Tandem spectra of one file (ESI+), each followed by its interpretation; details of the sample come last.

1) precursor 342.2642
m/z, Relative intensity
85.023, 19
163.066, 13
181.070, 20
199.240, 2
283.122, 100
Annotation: Best ion formula, uncertain: C19H36NO4+. This scan alone may not settle the call. Much of the strong signal is not assigned to this ion. It comes off at 227 s.

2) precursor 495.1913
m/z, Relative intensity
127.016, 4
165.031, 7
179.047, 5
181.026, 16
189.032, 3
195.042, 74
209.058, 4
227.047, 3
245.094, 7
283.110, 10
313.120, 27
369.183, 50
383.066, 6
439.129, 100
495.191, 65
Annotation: Precursor loses C4H8 to 439.129. Ranked ion formulas (unconfirmed): C21H37O9P2+, score 0.75. If right, neutral C21H36O9P2, [M+H]+. If C21H37O9P2+: fragments: 439.129 C17H29O9P2+, 383.066 C13H21O9P2+, 369.183 C19H30O5P+, 313.120 C15H22O5P+, 283.110 C14H20O4P+, 245.094 C11H18O4P+, 209.058 C7H14O5P+, 195.042 C6H12O5P+, 181.026 C5H10O5P+, 179.047 C6H12O4P+, 165.031 C5H10O4P+, 127.016 C2H8O4P+. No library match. It comes off at 227 s.

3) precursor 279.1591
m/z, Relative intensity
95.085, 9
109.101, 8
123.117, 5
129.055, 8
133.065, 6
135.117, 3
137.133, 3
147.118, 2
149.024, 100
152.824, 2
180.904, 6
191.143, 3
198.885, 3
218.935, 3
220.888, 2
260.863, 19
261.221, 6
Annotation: Likely formula C16H22O4 ([M+H]+, ion C16H23O4+). Likely class: Benzene and substituted derivatives. (p = 0.87). It comes off at 250 s.
Ranked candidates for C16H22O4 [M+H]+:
Dibutyl phthalate, CCCCOC(=O)c1ccccc1C(=O)OCCCC, p=0.09
Octyl hydrogen phthalate, CCCCCCCCOC(=O)c1ccccc1C(=O)O, p=0.03
Diisobutyl phthalate, CC(C)COC(=O)c1ccccc1C(=O)OCC(C)C, p=0.03
not listed, p=0.85
Annotated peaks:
95.085 C7H11+
109.101 C8H13+
123.117 C9H15+
129.055 C6H9O3+
133.065 C9H9O+
149.024 C8H5O3+

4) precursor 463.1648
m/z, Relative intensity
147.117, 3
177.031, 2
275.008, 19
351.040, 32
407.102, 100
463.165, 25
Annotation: Precursor loses C4H8 to 407.102. Ranked ion formulas (unconfirmed): C20H33O8P2+, score 0.34. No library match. It comes off at 256 s.

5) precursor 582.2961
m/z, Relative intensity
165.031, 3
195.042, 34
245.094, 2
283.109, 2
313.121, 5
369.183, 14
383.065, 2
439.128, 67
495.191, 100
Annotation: Ranked ion formulas (unconfirmed): C26H50NO9P2+, score 0.22. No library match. It comes off at 257 s.

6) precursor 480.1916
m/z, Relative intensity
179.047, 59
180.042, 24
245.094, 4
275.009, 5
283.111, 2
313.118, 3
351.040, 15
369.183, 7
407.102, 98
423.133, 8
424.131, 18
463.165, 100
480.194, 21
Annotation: Precursor loses NH3 to 463.165, C4H8 to 424.131. No confident formula. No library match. It comes off at 259 s.

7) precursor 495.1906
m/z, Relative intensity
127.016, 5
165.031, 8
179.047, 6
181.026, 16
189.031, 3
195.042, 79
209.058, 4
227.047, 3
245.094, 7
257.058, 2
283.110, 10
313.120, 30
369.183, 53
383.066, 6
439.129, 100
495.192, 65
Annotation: Precursor loses C4H8 to 439.129. Ranked ion formulas (unconfirmed): C21H37O9P2+, score 0.78. If right, neutral C21H36O9P2, [M+H]+. If C21H37O9P2+: fragments: 439.129 C17H29O9P2+, 383.066 C13H21O9P2+, 369.183 C19H30O5P+, 313.120 C15H22O5P+, 283.110 C14H20O4P+, 245.094 C11H18O4P+, 209.058 C7H14O5P+, 195.042 C6H12O5P+, 181.026 C5H10O5P+, 179.047 C6H12O4P+, 165.031 C5H10O4P+, 127.016 C2H8O4P+. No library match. It comes off at 264 s.

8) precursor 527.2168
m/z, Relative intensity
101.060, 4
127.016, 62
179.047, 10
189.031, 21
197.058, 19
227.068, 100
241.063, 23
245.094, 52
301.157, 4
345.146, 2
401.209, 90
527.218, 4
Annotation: Likely formula C22H40O10P2 ([M+H]+, ion C22H41O10P2+). (p = 0.81). It comes off at 265 s.
Ranked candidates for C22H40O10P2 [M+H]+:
COP(=O)(OC)OCC(CO)(CO)COP(=O)(OC)Oc1ccc(C(C)(C)C)cc1C(C)(C)C (in silico), p=0.14
not listed, p=0.86
Annotated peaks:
101.060 C5H9O2+
127.016 C2H8O4P+
179.047 C6H12O4P+
189.031 C7H10O4P+
197.058 C6H14O5P+
227.068 C7H16O6P+
241.063 C11H14O4P+
245.094 C11H18O4P+
401.209 C20H34O6P+
527.218 precursor

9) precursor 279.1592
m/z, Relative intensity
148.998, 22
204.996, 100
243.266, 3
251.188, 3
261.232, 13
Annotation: Composition C16H23O4+; not identified further. This scan alone may not settle the call. Much of the strong signal is not assigned to this ion. It comes off at 286 s.

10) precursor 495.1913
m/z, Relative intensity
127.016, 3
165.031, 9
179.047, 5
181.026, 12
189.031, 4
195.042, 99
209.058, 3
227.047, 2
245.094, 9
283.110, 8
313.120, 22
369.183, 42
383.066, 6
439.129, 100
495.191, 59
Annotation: Precursor loses C4H8 to 439.129. Ranked ion formulas (unconfirmed): C21H37O9P2+, score 0.64. If right, neutral C21H36O9P2, [M+H]+. If C21H37O9P2+: peaks explained: 439.129 C17H29O9P2+, 383.066 C13H21O9P2+, 369.183 C19H30O5P+, 313.120 C15H22O5P+, 283.110 C14H20O4P+, 245.094 C11H18O4P+, 195.042 C6H12O5P+, 181.026 C5H10O5P+, 179.047 C6H12O4P+, 165.031 C5H10O4P+. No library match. It comes off at 300 s.

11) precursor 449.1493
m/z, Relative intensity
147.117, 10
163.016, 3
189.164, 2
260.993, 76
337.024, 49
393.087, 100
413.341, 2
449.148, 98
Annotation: Precursor loses C4H8 to 393.087. Low-mass fragments fit 147.117 C11H15+. No confident formula. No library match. It comes off at 305 s.

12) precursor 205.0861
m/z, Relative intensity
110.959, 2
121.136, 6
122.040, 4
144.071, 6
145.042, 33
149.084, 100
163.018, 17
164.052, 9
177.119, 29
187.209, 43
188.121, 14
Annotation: Best ion formula, uncertain: C12H13O3+. This scan alone may not settle the call. Much of the strong signal is not assigned to this ion. It comes off at 308 s.

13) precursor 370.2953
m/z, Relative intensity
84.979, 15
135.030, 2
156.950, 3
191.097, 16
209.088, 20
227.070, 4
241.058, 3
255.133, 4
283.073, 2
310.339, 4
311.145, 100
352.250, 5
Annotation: Composition C21H40NO4+; not identified further. This scan alone may not settle the call. Much of the strong signal is not assigned to this ion. It comes off at 311 s.

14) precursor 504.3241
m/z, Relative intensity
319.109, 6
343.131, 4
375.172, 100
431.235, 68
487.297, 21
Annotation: Best ion formula, uncertain: C29H47NO4P+. (p = 0.59). It comes off at 334 s.
Ranked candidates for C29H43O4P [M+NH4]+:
CC(C)(C)c1cc2c(c(C(C)(C)C)c1)OP(=O)(O)Oc1c(cc(C(C)(C)C)cc1C(C)(C)C)C2, p=0.47
not listed, p=0.53
Annotated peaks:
319.109 C17H20O4P+
375.172 C21H28O4P+
431.235 C25H36O4P+
487.297 C29H44O4P+

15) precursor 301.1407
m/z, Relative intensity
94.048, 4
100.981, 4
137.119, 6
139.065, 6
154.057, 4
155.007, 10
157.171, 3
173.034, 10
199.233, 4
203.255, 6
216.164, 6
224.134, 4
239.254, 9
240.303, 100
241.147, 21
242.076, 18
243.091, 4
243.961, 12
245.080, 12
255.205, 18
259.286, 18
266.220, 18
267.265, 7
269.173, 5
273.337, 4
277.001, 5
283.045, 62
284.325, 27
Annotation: Best ion formula, uncertain: C16H22NaO4+. Much of the strong signal is not assigned to this ion. It comes off at 338 s.

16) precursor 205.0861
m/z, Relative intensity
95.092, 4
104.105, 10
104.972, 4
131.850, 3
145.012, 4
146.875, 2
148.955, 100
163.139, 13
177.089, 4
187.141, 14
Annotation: Best ion formula, uncertain: C12H13O3+. This scan alone may not settle the call. Much of the strong signal is not assigned to this ion. It comes off at 354 s.

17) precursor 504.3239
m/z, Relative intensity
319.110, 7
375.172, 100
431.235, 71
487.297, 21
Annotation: Best ion formula, uncertain: C29H47NO4P+. (p = 0.59). It comes off at 355 s.
Ranked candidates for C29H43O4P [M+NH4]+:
CC(C)(C)c1cc2c(c(C(C)(C)C)c1)OP(=O)(O)Oc1c(cc(C(C)(C)C)cc1C(C)(C)C)C2, p=0.47
not listed, p=0.53
Annotated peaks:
319.110 C17H20O4P+
375.172 C21H28O4P+
431.235 C25H36O4P+
487.297 C29H44O4P+

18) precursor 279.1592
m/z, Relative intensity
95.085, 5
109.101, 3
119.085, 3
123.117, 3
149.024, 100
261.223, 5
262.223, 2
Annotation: Tentatively Dibutyl phthalate, CCCCOC(=O)c1ccccc1C(=O)OCCCC or a related isomer (C16H22O4, [M+H]+). Likely class: Benzene and substituted derivatives. (p = 0.51). It comes off at 362 s.
Ranked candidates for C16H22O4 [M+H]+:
Dibutyl phthalate, CCCCOC(=O)c1ccccc1C(=O)OCCCC, p=0.51
Diisobutyl phthalate, CC(C)COC(=O)c1ccccc1C(=O)OCC(C)C, p=0.07
MEHP, CCCCC(CC)COC(=O)c1ccccc1C(=O)O, p=0.05
not listed, p=0.37
Annotated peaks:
95.085 C7H11+
149.024 C8H5O3+

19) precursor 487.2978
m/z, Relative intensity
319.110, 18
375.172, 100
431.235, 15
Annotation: [M+H]+ of C29H43O4P; best candidate, uncertain: CC(C)(C)c1cc2c(c(C(C)(C)C)c1)OP(=O)(O)Oc1c(cc(C(C)(C)C)cc1C(C)(C)C)C2. Likely class: Organic phosphoric acids and derivatives. (p = 0.54). It comes off at 365 s.
Ranked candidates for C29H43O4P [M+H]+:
CC(C)(C)c1cc2c(c(C(C)(C)C)c1)OP(=O)(O)Oc1c(cc(C(C)(C)C)cc1C(C)(C)C)C2, p=0.54
CC(C)(C)c1ccc2c(C(C)(C)C)c1Cc1c(C(C)(C)C)ccc(c1C(C)(C)C)OP(=O)(O)O2, p=0.04
COP1(=O)Oc2c(cc(C(C)(C)C)cc2C(C)(C)C)-c2cc(C(C)(C)C)cc(C(C)(C)C)c2O1, p=0.04
CC(C)(C)c1cc2c(c(C(C)(C)C)c1)Cc1c(cc(C(C)(C)C)cc1C(C)(C)C)OP(=O)(O)O2, p=0.04
not listed, p=0.34
Annotated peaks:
319.110 C17H20O4P+
375.172 C21H28O4P+
431.235 C25H36O4P+

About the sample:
Source: Homo sapiens
Acquired on: LTQ Velos ETD
Clinical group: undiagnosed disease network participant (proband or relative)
Material: blood plasma
Method: LC-MS/MS lipidomics, positive mode
Study: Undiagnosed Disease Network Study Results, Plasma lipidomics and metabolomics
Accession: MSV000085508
